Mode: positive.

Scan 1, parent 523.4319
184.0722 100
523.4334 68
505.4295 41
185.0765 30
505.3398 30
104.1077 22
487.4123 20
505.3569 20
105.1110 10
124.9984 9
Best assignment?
Losses from the precursor: 2 H2O to 487.4123. Fragments with one fitting formula: 104.1077 C5H14NO+. Retention 129 s.

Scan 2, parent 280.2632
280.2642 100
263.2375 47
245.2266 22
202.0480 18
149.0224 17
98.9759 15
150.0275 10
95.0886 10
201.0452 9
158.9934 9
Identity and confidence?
Best ion formula, uncertain: C18H34NO+. Retention 144 s.

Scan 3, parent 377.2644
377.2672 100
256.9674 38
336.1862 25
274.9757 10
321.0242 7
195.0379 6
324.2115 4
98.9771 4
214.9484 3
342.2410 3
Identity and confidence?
Best ion formula, uncertain: C21H38NaO4+. This ion alone may not settle the call. Retention 147 s.

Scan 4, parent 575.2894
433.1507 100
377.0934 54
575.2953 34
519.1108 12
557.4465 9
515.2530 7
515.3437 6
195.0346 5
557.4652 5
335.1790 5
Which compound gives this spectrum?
Candidate ion formulas, none certain: C35H38F3N2O2+, score 0.97. If right, neutral C35H37F3N2O2, [M+H]+. Under C35H38F3N2O2+: main product ions: 433.1507 C26H20F3N2O+, 377.0934 C22H12F3N2O+. Retention 178 s.

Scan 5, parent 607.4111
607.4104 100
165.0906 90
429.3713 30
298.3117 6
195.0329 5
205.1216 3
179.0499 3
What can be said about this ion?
Candidate ion formulas, none certain: C37H55N2O5+, score 0.25. Retention 222 s.

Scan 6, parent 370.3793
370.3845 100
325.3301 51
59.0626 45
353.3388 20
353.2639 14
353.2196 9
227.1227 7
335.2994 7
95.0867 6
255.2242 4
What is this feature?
Fragments with one fitting formula: 95.0867 C7H11+. Retention 274 s.

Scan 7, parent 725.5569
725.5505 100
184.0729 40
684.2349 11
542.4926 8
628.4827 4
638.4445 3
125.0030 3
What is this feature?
Candidate ion formulas, none certain: C41H78N2O6P+, score 0.10. Retention 316 s.

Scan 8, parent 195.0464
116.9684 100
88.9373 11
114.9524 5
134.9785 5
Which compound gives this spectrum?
Reads as inorganic or metal-containing ion. Retention 338 s.

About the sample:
Organism or sample type: Homo sapiens
Sample metadata: material: serum; time: baseline; treatment: before aromatase inhibitor therapy; clinical group: no significant arthralgia, stayed on therapy; method: positive mode
Project: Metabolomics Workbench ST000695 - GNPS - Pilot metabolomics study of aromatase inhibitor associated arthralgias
